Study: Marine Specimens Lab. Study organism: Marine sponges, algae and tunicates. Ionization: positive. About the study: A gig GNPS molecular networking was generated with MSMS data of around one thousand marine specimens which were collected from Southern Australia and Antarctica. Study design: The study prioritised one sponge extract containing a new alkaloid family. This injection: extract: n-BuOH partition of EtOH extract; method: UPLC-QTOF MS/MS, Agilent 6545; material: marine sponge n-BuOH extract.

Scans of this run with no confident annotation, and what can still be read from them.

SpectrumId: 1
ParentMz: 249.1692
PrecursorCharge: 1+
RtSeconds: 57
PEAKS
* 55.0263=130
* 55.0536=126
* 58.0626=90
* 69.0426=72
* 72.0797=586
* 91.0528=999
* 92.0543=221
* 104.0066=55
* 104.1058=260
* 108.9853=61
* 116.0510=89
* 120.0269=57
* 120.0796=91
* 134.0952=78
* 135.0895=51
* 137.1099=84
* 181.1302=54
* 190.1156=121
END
Fragments with one fitting formula: 104.1058 C5H14NO+, 72.0797 C4H10N+, 55.0536 C4H7+. Possible markers: 104.1058 (choline). No formula scored well. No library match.

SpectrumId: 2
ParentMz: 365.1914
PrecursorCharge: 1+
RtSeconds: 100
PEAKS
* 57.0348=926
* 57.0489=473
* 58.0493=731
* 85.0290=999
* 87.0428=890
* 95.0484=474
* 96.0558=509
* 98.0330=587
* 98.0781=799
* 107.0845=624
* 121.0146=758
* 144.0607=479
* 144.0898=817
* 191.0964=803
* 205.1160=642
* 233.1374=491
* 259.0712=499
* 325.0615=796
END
Fragments with one fitting formula: 87.0428 C4H7O2+, 85.0290 C4H5O2+, 57.0348 C3H5O+. No formula scored well. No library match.

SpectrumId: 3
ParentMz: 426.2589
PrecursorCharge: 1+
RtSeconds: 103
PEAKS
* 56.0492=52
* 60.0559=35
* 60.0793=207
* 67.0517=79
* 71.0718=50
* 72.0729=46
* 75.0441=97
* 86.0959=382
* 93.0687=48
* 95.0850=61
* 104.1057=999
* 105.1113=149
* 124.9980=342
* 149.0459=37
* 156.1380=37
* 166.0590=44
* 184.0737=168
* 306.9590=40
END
Main product ions: 184.0737 C5H15NO4P+, 104.1057 C5H14NO+, 95.0850 C7H11+, 86.0959 C5H12N+, 75.0441 C3H7O2+, 60.0793 C3H10N+. A weak lead: LPC 11:0, C19H40NO7P, [M+H]+. Confidence 0.63.

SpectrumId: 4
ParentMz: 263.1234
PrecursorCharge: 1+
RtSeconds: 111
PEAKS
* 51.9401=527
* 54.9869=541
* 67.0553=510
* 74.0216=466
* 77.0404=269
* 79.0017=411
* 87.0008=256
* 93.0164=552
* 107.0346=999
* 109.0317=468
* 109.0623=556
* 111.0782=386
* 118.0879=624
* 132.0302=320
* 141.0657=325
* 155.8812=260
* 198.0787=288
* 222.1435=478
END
Fragments with one fitting formula: 67.0553 C5H7+. No formula scored well. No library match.

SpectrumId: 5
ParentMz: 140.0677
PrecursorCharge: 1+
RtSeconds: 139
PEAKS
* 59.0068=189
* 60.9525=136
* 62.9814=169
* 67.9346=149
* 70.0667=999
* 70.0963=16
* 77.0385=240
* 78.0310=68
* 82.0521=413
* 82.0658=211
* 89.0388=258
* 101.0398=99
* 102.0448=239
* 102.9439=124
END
Composition C5H11NNaO2+; not identified further. Another ion of the same compound would help confirm this. Much of the strong signal is not assigned to this ion.

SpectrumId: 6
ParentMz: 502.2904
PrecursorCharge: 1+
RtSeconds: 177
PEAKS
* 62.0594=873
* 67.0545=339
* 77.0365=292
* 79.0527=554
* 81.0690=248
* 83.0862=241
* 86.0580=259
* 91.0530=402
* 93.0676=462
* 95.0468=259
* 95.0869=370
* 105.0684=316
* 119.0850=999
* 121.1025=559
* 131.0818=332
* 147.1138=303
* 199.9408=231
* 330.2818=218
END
Fragments with one fitting formula: 121.1025 C9H13+, 95.0869 C7H11+, 83.0862 C6H11+, 67.0545 C5H7+, 62.0594 C2H8NO+. Tentative formulas, best first: C23H46NNaO7P+, score 0.23. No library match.

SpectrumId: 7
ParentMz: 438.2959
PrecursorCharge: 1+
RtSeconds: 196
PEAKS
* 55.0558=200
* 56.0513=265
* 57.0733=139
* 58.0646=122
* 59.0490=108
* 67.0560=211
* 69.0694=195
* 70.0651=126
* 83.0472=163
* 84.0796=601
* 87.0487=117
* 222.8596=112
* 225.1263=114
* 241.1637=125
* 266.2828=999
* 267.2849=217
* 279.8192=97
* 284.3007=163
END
Fragments: 266.2828 C18H36N+, 84.0796 C5H10N+, 70.0651 C4H8N+, 69.0694 C5H9+. Ion C21H45NO6P+, likely [M+H]+ of C21H44NO6P; structure open. Confidence 0.79.

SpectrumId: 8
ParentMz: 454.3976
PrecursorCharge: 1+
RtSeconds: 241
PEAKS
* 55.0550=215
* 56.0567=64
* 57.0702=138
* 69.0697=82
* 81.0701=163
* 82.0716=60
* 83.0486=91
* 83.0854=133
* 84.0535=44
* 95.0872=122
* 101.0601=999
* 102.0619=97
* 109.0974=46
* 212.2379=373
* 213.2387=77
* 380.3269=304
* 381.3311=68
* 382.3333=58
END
Fragments with one fitting formula: 83.0854 C6H11+, 81.0701 C6H9+, 69.0697 C5H9+, 57.0702 C4H9+, 55.0550 C4H7+. Tentative formulas, best first: C26H52N3O3+, score 0.29. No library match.

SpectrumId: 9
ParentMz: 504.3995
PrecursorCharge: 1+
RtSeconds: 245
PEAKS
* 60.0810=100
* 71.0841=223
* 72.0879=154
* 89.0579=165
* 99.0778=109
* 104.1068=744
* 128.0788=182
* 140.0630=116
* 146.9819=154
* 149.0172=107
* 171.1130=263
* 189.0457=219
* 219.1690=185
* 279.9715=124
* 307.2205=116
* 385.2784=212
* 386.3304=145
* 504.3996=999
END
Fragments with one fitting formula: 104.1068 C5H14NO+, 71.0841 C5H11+, 60.0810 C3H10N+. Possible markers: 104.1068 (choline). Tentative formulas, best first: C26H54N3O6+, score 0.11. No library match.

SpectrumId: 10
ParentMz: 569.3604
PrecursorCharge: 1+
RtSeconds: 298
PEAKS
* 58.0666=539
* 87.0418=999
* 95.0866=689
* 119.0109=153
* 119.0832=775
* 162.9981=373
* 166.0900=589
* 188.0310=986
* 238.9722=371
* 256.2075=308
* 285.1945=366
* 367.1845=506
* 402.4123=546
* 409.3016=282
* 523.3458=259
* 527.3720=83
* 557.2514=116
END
Composition C30H58KO5S+; not identified further. Another ion of the same compound would help confirm this. Much of the strong signal is not assigned to this ion.

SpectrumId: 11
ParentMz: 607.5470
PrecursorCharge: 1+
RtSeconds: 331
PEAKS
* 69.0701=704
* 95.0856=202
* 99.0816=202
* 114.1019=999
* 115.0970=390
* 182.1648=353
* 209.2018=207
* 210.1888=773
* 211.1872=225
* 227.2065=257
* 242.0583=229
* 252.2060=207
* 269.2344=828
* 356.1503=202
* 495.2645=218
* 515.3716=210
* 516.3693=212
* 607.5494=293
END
Fragments with one fitting formula: 99.0816 C6H11O+, 95.0856 C7H11+, 69.0701 C5H9+. No formula scored well. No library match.

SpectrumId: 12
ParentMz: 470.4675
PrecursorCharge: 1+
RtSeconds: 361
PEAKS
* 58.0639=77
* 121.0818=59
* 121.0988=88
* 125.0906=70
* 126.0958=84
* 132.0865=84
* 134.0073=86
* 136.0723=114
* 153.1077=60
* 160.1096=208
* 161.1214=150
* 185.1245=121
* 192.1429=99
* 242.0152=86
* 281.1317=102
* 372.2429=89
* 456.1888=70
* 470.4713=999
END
Fragments with one fitting formula: 58.0639 C3H8N+. No formula scored well. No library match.

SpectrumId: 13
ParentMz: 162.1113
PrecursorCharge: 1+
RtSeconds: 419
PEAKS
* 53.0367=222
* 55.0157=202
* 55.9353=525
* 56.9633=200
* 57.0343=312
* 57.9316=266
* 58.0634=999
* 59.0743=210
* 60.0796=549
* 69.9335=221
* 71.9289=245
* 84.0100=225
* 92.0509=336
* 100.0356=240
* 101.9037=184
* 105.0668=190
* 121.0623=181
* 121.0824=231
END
Best ion formula, uncertain: C7H16NO3+. Much of the strong signal is not assigned to this ion.
